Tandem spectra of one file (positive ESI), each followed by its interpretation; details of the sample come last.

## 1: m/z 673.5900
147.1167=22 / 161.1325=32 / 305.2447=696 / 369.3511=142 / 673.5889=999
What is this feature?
Likely formula C45H78O2 ([M+Na]+, ion C45H78NaO2+). Likely class: Steroids and steroid derivatives. Retention 28.6 min.

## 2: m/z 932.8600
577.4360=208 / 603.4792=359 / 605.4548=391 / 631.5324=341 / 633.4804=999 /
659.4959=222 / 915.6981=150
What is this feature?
Best ion formula, uncertain: C59H114NO6+. Some main peaks are unassigned, so the spectrum may be mixed. Retention 28.7 min.

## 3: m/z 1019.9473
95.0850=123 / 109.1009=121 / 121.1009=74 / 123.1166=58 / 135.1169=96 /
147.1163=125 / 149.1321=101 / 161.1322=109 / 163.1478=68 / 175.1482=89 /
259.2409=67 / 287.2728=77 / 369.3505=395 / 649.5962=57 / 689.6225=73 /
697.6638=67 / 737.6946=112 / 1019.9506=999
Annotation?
Likely formula C72H122O2 ([M+H]+, ion C72H123O2+). A better scan would help confirm this. Retention 28.7 min.
Chance of each structure for C72H122O2 [M+H]+: 0.25 CC(C)CCCC(C)C1CCC2C3CC=C4CC(CCCCCCCCC=CCCCCCCCC(=O)OC5CCC6(C)C(=CCC7C6CCC6(C)C(C(C)CCCC(C)C)CCC76)C5)CCC4(C)C3CCC12C | 0.75 none of these

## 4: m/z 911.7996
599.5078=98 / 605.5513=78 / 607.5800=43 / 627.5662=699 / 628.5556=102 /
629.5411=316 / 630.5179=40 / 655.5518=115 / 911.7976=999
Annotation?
Likely formula C57H108O6 ([M+Na]+, ion C57H108NaO6+). A better scan would help confirm this. Retention 28.8 min.

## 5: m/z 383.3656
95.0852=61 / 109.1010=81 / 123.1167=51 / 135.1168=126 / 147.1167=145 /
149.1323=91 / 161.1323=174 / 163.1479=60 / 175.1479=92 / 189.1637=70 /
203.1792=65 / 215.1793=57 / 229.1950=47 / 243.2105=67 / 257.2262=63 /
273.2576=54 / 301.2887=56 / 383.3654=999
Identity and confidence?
Ion formula C28H47+; adduct and structure open. Retention 28.9 min.
Chance of each structure: 0.30 Campesterol, CC(C)C(C)CCC(C)C1CCC2C3CC=C4CC(O)CCC4(C)C3CCC12C as [M+H-H2O]+ | 0.04 6alpha-hydroxycampestanol, CC(C)C(C)CCC(C)C1CCC2C3CC(O)C4CC(O)CCC4(C)C3CCC12C as [M+H-2H2O]+ | 0.66 none of these

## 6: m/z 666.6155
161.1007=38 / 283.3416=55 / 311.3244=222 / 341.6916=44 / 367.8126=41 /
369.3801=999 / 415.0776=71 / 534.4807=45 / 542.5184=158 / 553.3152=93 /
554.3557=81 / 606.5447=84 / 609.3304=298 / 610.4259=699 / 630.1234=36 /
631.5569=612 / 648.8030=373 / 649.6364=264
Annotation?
Best ion formula, uncertain: C45H80NO2+. A better scan would help confirm this. Some main peaks are unassigned, so the spectrum may be mixed. Retention 29.0 min.

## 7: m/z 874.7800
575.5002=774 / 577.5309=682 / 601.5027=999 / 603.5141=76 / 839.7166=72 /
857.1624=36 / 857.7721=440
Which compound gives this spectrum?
Best ion formula, uncertain: C55H104NO6+. Retention 28.9 min.

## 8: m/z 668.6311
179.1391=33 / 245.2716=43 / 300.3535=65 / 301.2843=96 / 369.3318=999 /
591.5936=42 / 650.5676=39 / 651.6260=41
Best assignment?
Best ion formula, uncertain: C45H82NO2+. Some main peaks are unassigned, so the spectrum may be mixed. Retention 28.8 min.

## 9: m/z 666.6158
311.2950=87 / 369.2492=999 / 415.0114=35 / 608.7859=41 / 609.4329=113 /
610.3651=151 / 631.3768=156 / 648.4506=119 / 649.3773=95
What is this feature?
Ion formula C45H80NO2+; adduct and structure open. A better scan would help confirm this. Some main peaks are unassigned, so the spectrum may be mixed. Retention 28.6 min.

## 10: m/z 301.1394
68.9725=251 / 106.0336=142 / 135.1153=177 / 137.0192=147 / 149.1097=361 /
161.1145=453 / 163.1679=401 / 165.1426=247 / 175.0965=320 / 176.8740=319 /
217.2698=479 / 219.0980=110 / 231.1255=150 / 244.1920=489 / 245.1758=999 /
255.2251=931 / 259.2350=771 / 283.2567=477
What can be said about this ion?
Best ion formula, uncertain: C16H22NaO4+. A better scan would help confirm this. Retention 28.9 min.

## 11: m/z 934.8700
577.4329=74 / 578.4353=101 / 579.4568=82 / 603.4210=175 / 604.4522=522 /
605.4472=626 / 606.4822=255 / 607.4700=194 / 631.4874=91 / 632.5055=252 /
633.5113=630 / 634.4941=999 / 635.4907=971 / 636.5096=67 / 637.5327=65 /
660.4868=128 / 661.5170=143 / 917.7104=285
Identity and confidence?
Best ion formula, uncertain: C59H114NO6+. What was isolated is the M+2 isotope of that ion. Retention 28.8 min.

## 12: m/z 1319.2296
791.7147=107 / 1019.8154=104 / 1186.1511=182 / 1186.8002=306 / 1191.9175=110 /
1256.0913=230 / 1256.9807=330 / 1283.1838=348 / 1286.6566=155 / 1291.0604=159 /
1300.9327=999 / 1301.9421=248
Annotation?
Best ion formula, uncertain: C90H160NO4+. This ion alone may not settle the call. Retention 28.7 min.

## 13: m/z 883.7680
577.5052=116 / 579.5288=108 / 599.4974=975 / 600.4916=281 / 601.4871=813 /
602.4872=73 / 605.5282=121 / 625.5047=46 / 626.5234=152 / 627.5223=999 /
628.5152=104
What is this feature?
Best ion formula, uncertain: C55H104NaO6+. A better scan would help confirm this. Retention 28.5 min.

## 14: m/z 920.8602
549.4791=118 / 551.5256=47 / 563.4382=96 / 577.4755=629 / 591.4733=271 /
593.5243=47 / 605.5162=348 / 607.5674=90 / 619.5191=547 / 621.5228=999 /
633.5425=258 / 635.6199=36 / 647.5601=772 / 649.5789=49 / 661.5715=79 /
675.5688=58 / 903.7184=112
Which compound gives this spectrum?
Best ion formula, uncertain: C58H114NO6+. Some main peaks are unassigned, so the spectrum may be mixed. Retention 29.0 min.

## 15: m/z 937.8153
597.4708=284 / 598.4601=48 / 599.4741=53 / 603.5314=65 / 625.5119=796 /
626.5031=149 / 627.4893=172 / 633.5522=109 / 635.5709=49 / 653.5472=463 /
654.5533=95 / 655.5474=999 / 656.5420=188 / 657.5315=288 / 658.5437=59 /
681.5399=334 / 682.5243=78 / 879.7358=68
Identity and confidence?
Ion formula C59H110NaO6+; adduct and structure open. This ion alone may not settle the call. Retention 28.8 min.

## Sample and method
Species: Homo sapiens
Instrument: LTQ Velos ETD
Preparation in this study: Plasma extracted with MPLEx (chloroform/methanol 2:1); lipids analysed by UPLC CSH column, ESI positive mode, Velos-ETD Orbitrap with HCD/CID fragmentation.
Method: LC-MS/MS lipidomics, positive mode
Material: blood plasma
Clinical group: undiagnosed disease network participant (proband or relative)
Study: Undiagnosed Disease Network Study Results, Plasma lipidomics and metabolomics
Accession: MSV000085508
